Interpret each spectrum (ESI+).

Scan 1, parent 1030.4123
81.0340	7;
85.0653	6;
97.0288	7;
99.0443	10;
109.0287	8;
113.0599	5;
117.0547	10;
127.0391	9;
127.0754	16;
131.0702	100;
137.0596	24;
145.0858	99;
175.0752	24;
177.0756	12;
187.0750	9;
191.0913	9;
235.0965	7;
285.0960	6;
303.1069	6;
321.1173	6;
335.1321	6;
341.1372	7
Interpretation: Small ions: 127.0754 C7H11O2+, 127.0391 C6H7O3+, 117.0547 C5H9O3+, 113.0599 C6H9O2+, 109.0287 C6H5O2+, 99.0443 C5H7O2+, 97.0288 C5H5O2+, 85.0653 C5H9O+, 81.0340 C5H5O+. No formula scored well. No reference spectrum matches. Collision energy 27.5.

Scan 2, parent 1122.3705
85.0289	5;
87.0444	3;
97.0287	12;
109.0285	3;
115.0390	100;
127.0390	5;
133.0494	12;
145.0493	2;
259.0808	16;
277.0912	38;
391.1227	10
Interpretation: Small ions: 115.0390 C5H7O3+, 97.0287 C5H5O2+, 85.0289 C4H5O2+. No formula scored well. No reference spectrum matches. Collision energy 27.5.

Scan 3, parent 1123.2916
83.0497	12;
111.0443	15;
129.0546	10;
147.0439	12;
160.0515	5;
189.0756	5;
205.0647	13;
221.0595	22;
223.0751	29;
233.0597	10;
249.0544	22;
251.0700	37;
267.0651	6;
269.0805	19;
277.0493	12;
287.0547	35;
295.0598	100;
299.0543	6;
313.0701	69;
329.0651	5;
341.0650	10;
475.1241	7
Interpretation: Small ions: 129.0546 C6H9O3+, 111.0443 C6H7O2+, 83.0497 C5H7O+. No formula scored well. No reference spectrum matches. Collision energy 27.5.

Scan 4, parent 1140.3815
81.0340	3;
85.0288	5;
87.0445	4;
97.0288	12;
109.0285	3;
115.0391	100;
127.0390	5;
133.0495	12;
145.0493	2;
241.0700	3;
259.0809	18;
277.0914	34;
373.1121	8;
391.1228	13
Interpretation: Small ions: 127.0390 C6H7O3+, 115.0391 C5H7O3+, 97.0288 C5H5O2+. No formula scored well. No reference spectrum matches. Collision energy 27.5.

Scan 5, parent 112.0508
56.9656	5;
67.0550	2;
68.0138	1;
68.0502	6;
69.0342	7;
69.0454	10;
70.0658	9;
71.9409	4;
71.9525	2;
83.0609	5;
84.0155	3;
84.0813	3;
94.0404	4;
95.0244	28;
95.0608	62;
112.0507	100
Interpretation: Composition C4H6N3O+; not identified further. Collision energy 27.5.

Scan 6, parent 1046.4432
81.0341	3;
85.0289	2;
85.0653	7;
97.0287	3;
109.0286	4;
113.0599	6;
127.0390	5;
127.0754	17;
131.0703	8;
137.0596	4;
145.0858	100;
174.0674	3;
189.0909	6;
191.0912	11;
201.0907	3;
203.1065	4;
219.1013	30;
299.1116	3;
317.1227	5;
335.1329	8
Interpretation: C48H72NO24+; most likely C48H68O24 as [M+NH4]+. No structure assigned. Likely class: Naphthalenes. Estimated probability 0.81. Collision energy 27.5.
Peaks:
85.0653 = C5H9O+
109.0286 = C6H5O2+
113.0599 = C6H9O2+
127.0390 = C6H7O3+
127.0754 = C7H11O2+
131.0703 = C6H11O3+
137.0596 = C8H9O2+
145.0858 = C7H13O3+
189.0909 = C12H13O2+
191.0912 = C8H15O5+
219.1013 = C13H15O3+
317.1227 = C14H21O8+
335.1329 = C14H23O9+

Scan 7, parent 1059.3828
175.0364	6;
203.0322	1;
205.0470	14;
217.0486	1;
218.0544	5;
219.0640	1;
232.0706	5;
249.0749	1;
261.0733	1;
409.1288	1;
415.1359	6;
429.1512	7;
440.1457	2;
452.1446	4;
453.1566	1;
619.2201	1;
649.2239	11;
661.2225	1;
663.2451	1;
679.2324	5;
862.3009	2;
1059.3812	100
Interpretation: Ion formula probably C53H64NaO21+. Estimated probability 0.58. Collision energy 27.5.
Candidates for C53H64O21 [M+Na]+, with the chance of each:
COc1cc(C(O)C(CO)Oc2ccc(C(O)C(CO)Oc3c(OC)cc(C4OCC5C(c6cc(OC)c(OC(CO)C(O)c7cc(OC)c(O)c(OC)c7)c(OC)c6)OCC45)cc3OC)cc2OC)ccc1O (in silico): 0.06
COc1cc(C(O)C(CO)Oc2c(OC)cc(C(O)C(CO)Oc3c(OC)cc(C4OCC5C(c6cc(OC)c(OC(CO)C(O)c7ccc(O)c(OC)c7)c(OC)c6)OCC45)cc3OC)cc2OC)ccc1O (in silico): 0.05
none of these: 0.89
Peaks:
175.0364 = C8H8NaO3+
203.0322 = C9H8NaO4+
205.0470 = C9H10NaO4+
218.0544 = C10H11NaO4+•
219.0640 = C10H12NaO4+
232.0706 = C11H13NaO4+•
249.0749 = C13H13O5+
261.0733 = C12H14NaO5+
409.1288 = C23H21O7+
415.1359 = C20H24NaO8+
429.1512 = C21H26NaO8+
452.1446 = C23H25NaO8+•
649.2239 = C33H38NaO12+
661.2225 = C25H41O20+
679.2324 = C25H43O21+
1059.3812 = C53H64NaO21+ (precursor)

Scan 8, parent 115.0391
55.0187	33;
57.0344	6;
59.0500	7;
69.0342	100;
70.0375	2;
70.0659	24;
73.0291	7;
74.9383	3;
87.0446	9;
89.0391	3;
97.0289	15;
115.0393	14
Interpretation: Mass differences fit H2O to 97.0289, CH2O2 to 69.0342, C2H4O2 to 55.0187. Small ions: 97.0289 C5H5O2+, 87.0446 C4H7O2+, 73.0291 C3H5O2+, 69.0342 C4H5O+, 59.0500 C3H7O+, 55.0187 C3H3O+. No formula scored well. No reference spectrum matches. Collision energy 27.5.

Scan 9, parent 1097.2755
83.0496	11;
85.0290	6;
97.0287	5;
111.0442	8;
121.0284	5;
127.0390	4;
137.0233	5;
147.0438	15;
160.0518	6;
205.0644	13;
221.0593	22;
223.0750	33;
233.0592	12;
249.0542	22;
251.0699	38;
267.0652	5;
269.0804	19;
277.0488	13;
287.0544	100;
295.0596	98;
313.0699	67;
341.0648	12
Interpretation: C51H53O27+; most likely C51H53O27 as [M]+. No structure assigned. Estimated probability 0.75. Collision energy 27.5.
Peaks:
83.0496 = C5H7O+
85.0290 = C4H5O2+
97.0287 = C5H5O2+
111.0442 = C6H7O2+
121.0284 = C7H5O2+
137.0233 = C7H5O3+
147.0438 = C9H7O2+
205.0644 = C15H9O+
221.0593 = C15H9O2+
223.0750 = C15H11O2+
233.0592 = C16H9O2+
249.0542 = C16H9O3+
251.0699 = C16H11O3+
267.0652 = C16H11O4+
269.0804 = C16H13O4+
277.0488 = C17H9O4+
287.0544 = C15H11O6+
295.0596 = C17H11O5+
313.0699 = C17H13O6+
341.0648 = C18H13O7+

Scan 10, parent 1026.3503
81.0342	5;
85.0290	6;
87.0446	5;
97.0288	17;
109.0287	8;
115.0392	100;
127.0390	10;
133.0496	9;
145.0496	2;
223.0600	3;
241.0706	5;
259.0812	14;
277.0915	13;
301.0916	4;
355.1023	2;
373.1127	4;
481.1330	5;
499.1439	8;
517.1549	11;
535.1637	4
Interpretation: Small ions: 127.0390 C6H7O3+, 115.0392 C5H7O3+, 109.0287 C6H5O2+, 97.0288 C5H5O2+, 87.0446 C4H7O2+, 85.0290 C4H5O2+, 81.0342 C5H5O+. No formula scored well. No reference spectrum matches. Collision energy 27.5.

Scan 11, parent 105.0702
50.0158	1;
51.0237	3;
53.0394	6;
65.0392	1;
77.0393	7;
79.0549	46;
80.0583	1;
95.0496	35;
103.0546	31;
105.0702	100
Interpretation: Composition C8H9+; not identified further. Collision energy 27.5.

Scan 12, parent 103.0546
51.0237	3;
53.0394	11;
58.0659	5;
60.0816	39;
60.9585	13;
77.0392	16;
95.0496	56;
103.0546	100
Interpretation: Ion formula probably C8H7+. This spectrum alone may not be enough to confirm it. Collision energy 27.5.

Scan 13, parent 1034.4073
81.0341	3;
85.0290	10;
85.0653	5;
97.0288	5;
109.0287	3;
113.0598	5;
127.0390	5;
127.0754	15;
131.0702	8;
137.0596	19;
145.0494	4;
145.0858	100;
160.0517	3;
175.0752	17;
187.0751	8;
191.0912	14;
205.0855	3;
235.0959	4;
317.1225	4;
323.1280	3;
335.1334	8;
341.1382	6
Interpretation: Small ions: 127.0754 C7H11O2+, 113.0598 C6H9O2+, 97.0288 C5H5O2+, 85.0653 C5H9O+, 85.0290 C4H5O2+. No formula scored well. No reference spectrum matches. Collision energy 27.5.

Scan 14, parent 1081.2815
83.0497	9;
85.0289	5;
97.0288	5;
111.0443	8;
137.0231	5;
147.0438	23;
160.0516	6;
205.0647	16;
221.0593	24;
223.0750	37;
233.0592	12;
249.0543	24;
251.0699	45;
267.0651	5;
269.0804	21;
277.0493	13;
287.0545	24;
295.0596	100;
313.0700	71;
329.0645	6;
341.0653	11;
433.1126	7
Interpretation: C51H53O26+; most likely C51H53O26 as [M]+. No structure assigned. Estimated probability 0.75. Collision energy 27.5.
Peaks:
83.0497 = C5H7O+
85.0289 = C4H5O2+
97.0288 = C5H5O2+
111.0443 = C6H7O2+
137.0231 = C7H5O3+
147.0438 = C9H7O2+
205.0647 = C15H9O+
221.0593 = C15H9O2+
223.0750 = C15H11O2+
233.0592 = C16H9O2+
249.0543 = C16H9O3+
251.0699 = C16H11O3+
267.0651 = C16H11O4+
269.0804 = C16H13O4+
277.0493 = C17H9O4+
287.0545 = C15H11O6+
295.0596 = C17H11O5+
313.0700 = C17H13O6+
329.0645 = C17H13O7+
341.0653 = C18H13O7+
433.1126 = C21H21O10+

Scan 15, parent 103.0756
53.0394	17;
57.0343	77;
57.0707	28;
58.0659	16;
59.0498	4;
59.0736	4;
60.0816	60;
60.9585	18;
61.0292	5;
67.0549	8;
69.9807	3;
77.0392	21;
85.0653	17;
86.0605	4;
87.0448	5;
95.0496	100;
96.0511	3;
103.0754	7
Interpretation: C5H11O2+; most likely C5H10O2 as [M+H]+. No structure assigned. Collision energy 27.5.

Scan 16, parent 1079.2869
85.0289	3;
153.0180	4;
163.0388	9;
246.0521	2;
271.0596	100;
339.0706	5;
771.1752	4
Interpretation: Ion formula probably C48H55O28+. Estimated probability 0.58. Collision energy 27.5.
Peaks:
153.0180 = C7H5O4+
163.0388 = C9H7O3+
271.0596 = C15H11O5+
339.0706 = C15H15O9+

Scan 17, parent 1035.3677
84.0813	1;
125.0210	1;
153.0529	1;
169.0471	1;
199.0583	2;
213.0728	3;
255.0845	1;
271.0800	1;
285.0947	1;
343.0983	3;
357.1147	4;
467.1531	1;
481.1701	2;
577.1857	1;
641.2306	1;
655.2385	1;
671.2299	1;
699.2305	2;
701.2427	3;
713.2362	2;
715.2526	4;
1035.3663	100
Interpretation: Small ions: 84.0813 C5H10N+. Often a marker: 84.0813 (lysine or pipecolate immonium); isomers are possible. No formula scored well. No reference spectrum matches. Collision energy 27.5.

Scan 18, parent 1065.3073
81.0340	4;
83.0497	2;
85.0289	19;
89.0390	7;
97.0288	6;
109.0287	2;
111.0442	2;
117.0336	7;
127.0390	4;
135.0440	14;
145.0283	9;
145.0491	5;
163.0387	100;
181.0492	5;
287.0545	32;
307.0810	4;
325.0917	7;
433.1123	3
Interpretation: [M+H]+ of C48H56O27; a weak lead is CC1OC(Oc2c(-c3ccc(O)cc3)oc3cc(OC4OC(CO)C(O)C(O)C4O)cc(O)c3c2=O)C(OC2OC(CO)C(O)C(O)C2O)C(OC2OC(COC(=O)C=Cc3ccc(O)cc3)C(O)C(O)C2O)C1O or something close to it. Likely class: Flavonoids. Estimated probability 0.52. Collision energy 27.5.
Peaks:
81.0340 = C5H5O+
85.0289 = C4H5O2+
89.0390 = C7H5+
97.0288 = C5H5O2+
117.0336 = C8H5O+
127.0390 = C6H7O3+
135.0440 = C8H7O2+
145.0283 = C9H5O2+
145.0491 = C6H9O4+
163.0387 = C9H7O3+
181.0492 = C9H9O4+
287.0545 = C15H11O6+
325.0917 = C15H17O8+

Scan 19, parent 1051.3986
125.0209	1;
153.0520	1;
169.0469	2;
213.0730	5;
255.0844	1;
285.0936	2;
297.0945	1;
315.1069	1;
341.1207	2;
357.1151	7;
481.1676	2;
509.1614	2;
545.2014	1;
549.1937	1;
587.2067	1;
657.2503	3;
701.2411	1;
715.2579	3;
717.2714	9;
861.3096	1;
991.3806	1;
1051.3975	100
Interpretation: No formula scored well. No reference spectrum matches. Collision energy 27.5.

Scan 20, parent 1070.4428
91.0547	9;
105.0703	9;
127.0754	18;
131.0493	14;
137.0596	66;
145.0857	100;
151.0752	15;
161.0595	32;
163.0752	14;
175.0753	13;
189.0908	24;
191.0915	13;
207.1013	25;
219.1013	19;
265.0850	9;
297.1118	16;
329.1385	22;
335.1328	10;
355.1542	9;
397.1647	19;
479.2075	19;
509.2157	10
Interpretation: Small ions: 127.0754 C7H11O2+, 105.0703 C8H9+, 91.0547 C7H7+. No formula scored well. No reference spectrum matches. Collision energy 27.5.

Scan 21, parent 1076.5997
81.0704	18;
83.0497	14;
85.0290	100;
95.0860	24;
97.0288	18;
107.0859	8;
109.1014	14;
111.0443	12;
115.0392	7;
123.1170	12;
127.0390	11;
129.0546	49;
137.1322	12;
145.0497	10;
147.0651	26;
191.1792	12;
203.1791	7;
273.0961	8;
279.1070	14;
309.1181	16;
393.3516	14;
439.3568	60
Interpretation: [M+NH4]+ of C53H86O21; a weak lead is CC1OC(OC2C(OC3C(OC4CCC5(C)C(CCC6(C)C5CC=C5C7CC(C)(C)CCC7(C(=O)OC7OC(CO)C(O)C(O)C7O)CCC56C)C4(C)C)OCC(O)C3O)OC(CO)C(O)C2O)C(O)C(O)C1O or something close to it. Likely class: Prenol lipids. Estimated probability 0.52. Collision energy 27.5.
Peaks:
81.0704 = C6H9+
83.0497 = C5H7O+
85.0290 = C4H5O2+
95.0860 = C7H11+
97.0288 = C5H5O2+
107.0859 = C8H11+
109.1014 = C8H13+
111.0443 = C6H7O2+
115.0392 = C5H7O3+
123.1170 = C9H15+
127.0390 = C6H7O3+
129.0546 = C6H9O3+
137.1322 = C10H17+
145.0497 = C6H9O4+
147.0651 = C6H11O4+
191.1792 = C14H23+
203.1791 = C15H23+
273.0961 = C12H17O7+
279.1070 = C11H19O8+
309.1181 = C12H21O9+
393.3516 = C29H45+
439.3568 = C30H47O2+

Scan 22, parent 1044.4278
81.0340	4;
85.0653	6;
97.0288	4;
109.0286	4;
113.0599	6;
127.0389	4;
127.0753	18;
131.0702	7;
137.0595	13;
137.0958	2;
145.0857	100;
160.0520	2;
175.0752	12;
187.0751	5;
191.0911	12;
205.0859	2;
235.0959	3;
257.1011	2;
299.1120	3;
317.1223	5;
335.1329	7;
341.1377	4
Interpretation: Small ions: 113.0599 C6H9O2+, 85.0653 C5H9O+. No formula scored well. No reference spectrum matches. Collision energy 27.5.

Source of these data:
Species named by the depositors: Clematis chinensis
Instrument: Q Exactive
Project: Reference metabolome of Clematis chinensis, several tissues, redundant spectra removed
